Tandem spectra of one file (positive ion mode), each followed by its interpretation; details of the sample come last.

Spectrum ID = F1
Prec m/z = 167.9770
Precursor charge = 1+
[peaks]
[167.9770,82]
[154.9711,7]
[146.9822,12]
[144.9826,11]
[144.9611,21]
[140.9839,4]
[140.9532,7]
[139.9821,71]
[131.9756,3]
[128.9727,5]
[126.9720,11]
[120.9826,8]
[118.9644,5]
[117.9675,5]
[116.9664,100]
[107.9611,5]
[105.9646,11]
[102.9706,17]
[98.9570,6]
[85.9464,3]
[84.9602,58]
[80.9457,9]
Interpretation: Reads as inorganic or metal-containing ion. Confidence 0.80. Elutes at 708 s.

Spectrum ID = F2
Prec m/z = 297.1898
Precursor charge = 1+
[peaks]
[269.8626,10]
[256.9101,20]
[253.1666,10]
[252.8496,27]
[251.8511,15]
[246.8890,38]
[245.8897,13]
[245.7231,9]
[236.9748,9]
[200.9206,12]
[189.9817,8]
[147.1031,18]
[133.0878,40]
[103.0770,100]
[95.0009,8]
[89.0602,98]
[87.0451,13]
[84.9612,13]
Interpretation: Tentatively hexaethylene glycol monomethyl ether, COCCOCCOCCOCCOCCOCCO (C13H28O7, [M+H]+). A better scan would help confirm this. Confidence 0.65. Elutes at 709 s.
Structure candidates for C13H28O7 [M+H]+, most likely first: hexaethylene glycol monomethyl ether, COCCOCCOCCOCCOCCOCCO (65%) | none of these (35%)
Peaks: 87.0451 = C4H7O2+ | 89.0602 = C4H9O2+ | 103.0770 = C5H11O2+ | 147.1031 = C7H15O3+ | 253.1666 = C11H25O6+ (C2H4O lost)

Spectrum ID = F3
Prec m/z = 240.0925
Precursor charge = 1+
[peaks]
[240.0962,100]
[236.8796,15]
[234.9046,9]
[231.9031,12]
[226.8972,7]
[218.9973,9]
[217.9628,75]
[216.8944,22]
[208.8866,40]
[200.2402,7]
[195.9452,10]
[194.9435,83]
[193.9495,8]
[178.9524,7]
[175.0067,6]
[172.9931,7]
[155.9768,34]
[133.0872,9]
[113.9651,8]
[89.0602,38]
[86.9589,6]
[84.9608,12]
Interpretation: Reads as inorganic or metal-containing ion. Confidence 0.80. Elutes at 710 s.

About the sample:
Source: Homo sapiens
Instrument: Q Exactive
Preparation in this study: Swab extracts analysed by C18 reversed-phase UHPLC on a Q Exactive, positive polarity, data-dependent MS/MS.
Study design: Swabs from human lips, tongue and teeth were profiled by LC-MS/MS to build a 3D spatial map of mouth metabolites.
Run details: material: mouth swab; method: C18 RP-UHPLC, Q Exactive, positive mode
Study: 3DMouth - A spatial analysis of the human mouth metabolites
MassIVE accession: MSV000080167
